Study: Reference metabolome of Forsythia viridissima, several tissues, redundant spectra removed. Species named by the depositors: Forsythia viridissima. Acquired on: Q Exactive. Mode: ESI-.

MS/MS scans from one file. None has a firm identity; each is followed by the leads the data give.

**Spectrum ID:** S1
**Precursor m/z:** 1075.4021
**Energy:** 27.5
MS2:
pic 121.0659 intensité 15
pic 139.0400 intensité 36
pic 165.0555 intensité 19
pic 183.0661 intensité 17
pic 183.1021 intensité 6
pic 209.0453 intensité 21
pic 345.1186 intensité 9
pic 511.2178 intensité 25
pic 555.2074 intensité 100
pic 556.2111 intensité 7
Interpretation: Low-mass fragments fit 139.0400 C7H7O3-, 121.0659 C8H9O-. No confident formula. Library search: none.

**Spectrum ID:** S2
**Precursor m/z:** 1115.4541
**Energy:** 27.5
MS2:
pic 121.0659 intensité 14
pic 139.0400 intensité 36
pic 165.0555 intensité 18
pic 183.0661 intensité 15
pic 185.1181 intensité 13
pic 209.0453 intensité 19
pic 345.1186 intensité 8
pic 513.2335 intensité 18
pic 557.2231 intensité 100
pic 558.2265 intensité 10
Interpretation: The ion at 557.2231 would be the monomer if this is a proton-bound dimer. Low-mass fragments fit 139.0400 C7H7O3-, 121.0659 C8H9O-. No confident formula. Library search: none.

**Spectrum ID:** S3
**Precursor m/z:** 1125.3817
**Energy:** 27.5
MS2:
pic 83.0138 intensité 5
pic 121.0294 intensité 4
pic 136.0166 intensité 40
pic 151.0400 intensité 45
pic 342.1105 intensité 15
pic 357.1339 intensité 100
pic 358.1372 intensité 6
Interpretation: Low-mass fragments fit 151.0400 C8H7O3-, 83.0138 C4H3O2-. No confident formula. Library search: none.

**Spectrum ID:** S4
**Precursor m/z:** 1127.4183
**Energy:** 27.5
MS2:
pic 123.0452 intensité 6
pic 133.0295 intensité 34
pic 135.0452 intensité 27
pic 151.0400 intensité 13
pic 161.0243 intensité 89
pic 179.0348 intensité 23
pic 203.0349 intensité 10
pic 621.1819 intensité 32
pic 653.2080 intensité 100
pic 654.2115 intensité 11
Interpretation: Low-mass fragments fit 151.0400 C8H7O3-, 123.0452 C7H7O2-. No confident formula. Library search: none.

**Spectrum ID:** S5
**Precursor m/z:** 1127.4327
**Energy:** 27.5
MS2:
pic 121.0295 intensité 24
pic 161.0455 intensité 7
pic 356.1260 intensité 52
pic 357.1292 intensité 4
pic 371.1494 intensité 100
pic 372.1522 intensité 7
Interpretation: Best ion formula, uncertain: C56H71O24-.

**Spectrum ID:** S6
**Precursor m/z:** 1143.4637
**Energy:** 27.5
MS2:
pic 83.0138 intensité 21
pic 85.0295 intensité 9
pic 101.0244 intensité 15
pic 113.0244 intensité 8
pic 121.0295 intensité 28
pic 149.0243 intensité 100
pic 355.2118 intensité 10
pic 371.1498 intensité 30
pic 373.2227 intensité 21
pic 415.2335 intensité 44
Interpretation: Low-mass fragments fit 149.0243 C8H5O3-, 113.0244 C5H5O3-, 101.0244 C4H5O3-, 85.0295 C4H5O2-, 83.0138 C4H3O2-. No confident formula. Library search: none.

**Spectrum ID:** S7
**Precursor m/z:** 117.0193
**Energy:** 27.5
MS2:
pic 73.0294 intensité 100 C3H5O2-
pic 99.0087 intensité 8 C4H3O3-
pic 117.0193 intensité 16 C4H5O4- (precursor)
Interpretation: Likely Succinic acid, O=C(O)CCC(=O)O (C4H6O4, [M-H]-). Estimated probability 0.73.
Candidates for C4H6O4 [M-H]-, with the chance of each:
- Succinic acid, O=C(O)CCC(=O)O, p=0.73
- none of these, p=0.27

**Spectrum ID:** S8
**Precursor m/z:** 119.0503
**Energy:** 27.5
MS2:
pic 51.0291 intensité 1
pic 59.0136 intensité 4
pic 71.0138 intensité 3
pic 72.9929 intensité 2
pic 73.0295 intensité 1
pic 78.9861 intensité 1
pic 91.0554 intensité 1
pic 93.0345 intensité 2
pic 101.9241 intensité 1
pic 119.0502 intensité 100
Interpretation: Likely formula C8H8O ([M-H]-, ion C8H7O-).
